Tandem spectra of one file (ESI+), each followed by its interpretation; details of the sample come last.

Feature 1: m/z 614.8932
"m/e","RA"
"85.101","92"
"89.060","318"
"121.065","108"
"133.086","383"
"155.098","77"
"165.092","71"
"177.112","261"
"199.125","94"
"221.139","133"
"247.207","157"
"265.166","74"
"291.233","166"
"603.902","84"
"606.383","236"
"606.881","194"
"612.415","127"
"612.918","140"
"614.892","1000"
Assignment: Fragments with one fitting formula: 165.092 C10H13O2+, 133.086 C6H13O3+, 121.065 C8H9O+, 89.060 C4H9O2+, 85.101 C6H13+. Formula: undetermined. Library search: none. RT = 370 s

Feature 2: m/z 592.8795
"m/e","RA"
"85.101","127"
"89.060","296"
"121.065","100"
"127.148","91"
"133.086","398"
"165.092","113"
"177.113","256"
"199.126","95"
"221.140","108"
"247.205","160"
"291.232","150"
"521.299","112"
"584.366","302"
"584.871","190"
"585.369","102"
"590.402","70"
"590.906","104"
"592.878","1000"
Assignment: Fragments with one fitting formula: 133.086 C6H13O3+, 127.148 C9H19+, 121.065 C8H9O+, 89.060 C4H9O2+, 85.101 C6H13+. Formula: undetermined. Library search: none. RT = 371 s

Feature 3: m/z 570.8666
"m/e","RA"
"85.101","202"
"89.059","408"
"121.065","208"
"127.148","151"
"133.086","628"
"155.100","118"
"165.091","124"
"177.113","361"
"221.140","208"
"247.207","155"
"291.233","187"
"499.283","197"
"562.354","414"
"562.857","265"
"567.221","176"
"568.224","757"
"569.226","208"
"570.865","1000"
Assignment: Fragments with one fitting formula: 133.086 C6H13O3+, 127.148 C9H19+, 121.065 C8H9O+, 89.059 C4H9O2+, 85.101 C6H13+. Formula: undetermined. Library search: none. RT = 371 s

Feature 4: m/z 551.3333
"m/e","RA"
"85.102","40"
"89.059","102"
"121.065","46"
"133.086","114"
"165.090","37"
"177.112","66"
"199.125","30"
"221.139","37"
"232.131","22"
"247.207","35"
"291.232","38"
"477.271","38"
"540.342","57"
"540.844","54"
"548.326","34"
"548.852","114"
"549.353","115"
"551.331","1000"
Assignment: Fragments with one fitting formula: 133.086 C6H13O3+, 121.065 C8H9O+, 89.059 C4H9O2+. Formula: undetermined. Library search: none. RT = 372 s

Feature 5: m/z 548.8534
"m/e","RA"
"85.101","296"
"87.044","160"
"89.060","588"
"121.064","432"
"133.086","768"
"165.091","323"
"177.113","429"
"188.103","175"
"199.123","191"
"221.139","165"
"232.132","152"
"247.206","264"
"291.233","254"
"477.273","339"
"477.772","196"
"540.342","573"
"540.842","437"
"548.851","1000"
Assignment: Fragments with one fitting formula: 165.091 C10H13O2+, 133.086 C6H13O3+, 89.060 C4H9O2+, 87.044 C4H7O2+, 85.101 C6H13+. Formula: undetermined. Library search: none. RT = 372 s

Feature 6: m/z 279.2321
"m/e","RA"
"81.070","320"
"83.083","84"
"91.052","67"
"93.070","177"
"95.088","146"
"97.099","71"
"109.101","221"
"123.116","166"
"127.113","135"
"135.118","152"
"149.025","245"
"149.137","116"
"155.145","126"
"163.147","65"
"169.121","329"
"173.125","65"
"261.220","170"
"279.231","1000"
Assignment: Composition C18H31O2+; not identified further. RT = 374 s

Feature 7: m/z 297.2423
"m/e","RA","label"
"81.071","128","C6H9+"
"95.085","164","C7H11+"
"99.083","47",""
"109.101","104","C8H13+"
"123.118","63",""
"127.112","100","C8H15O+"
"141.127","117","C9H17O+"
"169.122","201","C10H17O2+"
"169.157","219",""
"170.125","48",""
"183.138","1000","C11H19O2+"
"184.141","86",""
"251.239","427",""
"252.239","99",""
"261.221","93","C18H29O+ loss of 2 H2O"
"279.232","644","C18H31O2+ loss of H2O"
"280.235","85",""
"297.243","54","C18H33O3+ (precursor)"
Assignment: C18H33O3+; most likely C18H32O3 as [M+H]+. No structure assigned. Estimated probability 0.82. RT = 375 s

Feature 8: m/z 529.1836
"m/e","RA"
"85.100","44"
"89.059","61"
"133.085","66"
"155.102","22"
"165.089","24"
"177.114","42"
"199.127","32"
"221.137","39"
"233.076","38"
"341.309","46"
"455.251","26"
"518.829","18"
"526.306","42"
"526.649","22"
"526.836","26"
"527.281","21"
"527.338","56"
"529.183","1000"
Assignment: Tentative composition C29H30NaO8+. RT = 375 s

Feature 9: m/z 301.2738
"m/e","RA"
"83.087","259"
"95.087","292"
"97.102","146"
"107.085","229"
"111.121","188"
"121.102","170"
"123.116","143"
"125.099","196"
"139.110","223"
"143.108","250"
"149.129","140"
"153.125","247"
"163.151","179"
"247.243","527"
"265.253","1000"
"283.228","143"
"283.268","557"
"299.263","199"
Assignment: Composition C18H37O3+; not identified further. RT = 381 s

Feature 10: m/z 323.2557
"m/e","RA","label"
"83.085","20","C6H11+"
"85.102","17","C6H13+"
"95.084","17",""
"121.102","21","C9H13+"
"125.096","25","C8H13O+"
"135.116","22","C10H15+"
"143.107","18","C8H15O2+"
"149.132","20","C11H17+"
"163.148","22","C12H19+"
"167.141","23","C9H20NaO+"
"185.153","22","C11H21O2+"
"191.182","19",""
"199.169","18","C12H23O2+"
"247.242","71","C18H31+ loss of H5NaO3"
"265.253","124","C18H33O+ loss of H3NaO2"
"283.264","208","C18H35O2+ loss of HNaO"
"284.266","28",""
"323.256","1000","C18H36NaO3+ (precursor)"
Assignment: Tentative composition C18H36NaO3+. Estimated probability 0.85. RT = 381 s

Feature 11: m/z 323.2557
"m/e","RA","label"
"81.070","20","C6H9+"
"97.065","20","C6H9O+"
"97.102","31","C7H13+"
"121.102","21",""
"123.116","21","C9H15+"
"135.116","42",""
"139.112","46","C9H15O+"
"153.127","33","C10H17O+"
"163.148","32","C12H19+"
"167.144","27",""
"177.166","21",""
"181.162","38",""
"247.239","56",""
"265.251","118","C16H34NaO+ loss of C2H2O2"
"266.258","24",""
"283.263","236","C18H35O2+ loss of HNaO"
"284.265","36",""
"323.256","1000","C18H36NaO3+ (precursor)"
Assignment: Tentative composition C18H36NaO3+. Estimated probability 0.85. RT = 383 s

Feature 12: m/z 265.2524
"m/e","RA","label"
"81.069","36","C6H9+"
"83.086","73","C6H11+"
"95.086","71","C7H11+"
"97.102","78","C7H13+"
"107.085","44","C8H11+"
"109.100","74","C8H13+"
"111.118","46",""
"121.101","61","C9H13+"
"123.117","62","C9H15+"
"135.115","96",""
"149.131","60",""
"151.150","24",""
"163.148","28","C12H19+"
"165.163","26","C12H21+"
"177.162","29",""
"247.242","277","C18H31+ loss of H2O"
"248.243","57",""
"265.253","1000","C18H33O+ (precursor)"
Assignment: Composition C18H33O+; not identified further. Class: Fatty Acyls. Estimated probability 1.00. RT = 383 s

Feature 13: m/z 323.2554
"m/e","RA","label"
"83.086","53","C6H11+"
"95.085","39","C7H11+"
"97.100","33",""
"107.089","30",""
"121.101","35","C9H13+"
"139.112","30","C9H15O+"
"153.127","32","C10H17O+"
"155.179","34","C11H23+"
"163.145","37",""
"171.137","32",""
"199.169","33","C12H23O2+"
"227.202","30",""
"247.249","61",""
"265.252","203","C18H33O+ loss of H3NaO2"
"266.256","37",""
"283.263","298","C18H35O2+ loss of HNaO"
"284.272","33",""
"323.255","1000","C18H36NaO3+ (precursor)"
Assignment: Tentative composition C18H36NaO3+. Estimated probability 0.85. RT = 383 s

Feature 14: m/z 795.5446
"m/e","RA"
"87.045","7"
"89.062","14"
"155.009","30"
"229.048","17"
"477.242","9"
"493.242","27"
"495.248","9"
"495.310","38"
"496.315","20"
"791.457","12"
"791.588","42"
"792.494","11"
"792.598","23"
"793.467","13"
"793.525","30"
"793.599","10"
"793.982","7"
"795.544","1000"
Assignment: Tentative composition C39H80NaO14+. This ion alone may not settle the call. RT = 383 s

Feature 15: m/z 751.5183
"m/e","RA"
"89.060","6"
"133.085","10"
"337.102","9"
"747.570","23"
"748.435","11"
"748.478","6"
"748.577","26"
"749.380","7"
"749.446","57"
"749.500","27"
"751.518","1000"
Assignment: Tentative composition C37H76NaO13+. This ion alone may not settle the call. RT = 384 s

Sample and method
Sample origin: Homo sapiens
MS platform: maXis
Study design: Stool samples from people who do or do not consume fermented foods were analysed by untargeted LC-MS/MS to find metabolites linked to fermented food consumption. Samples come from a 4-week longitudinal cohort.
Material: feces
Study: Danone fermentation study
Keywords: fecal, fermentation, fermented foods
Accession: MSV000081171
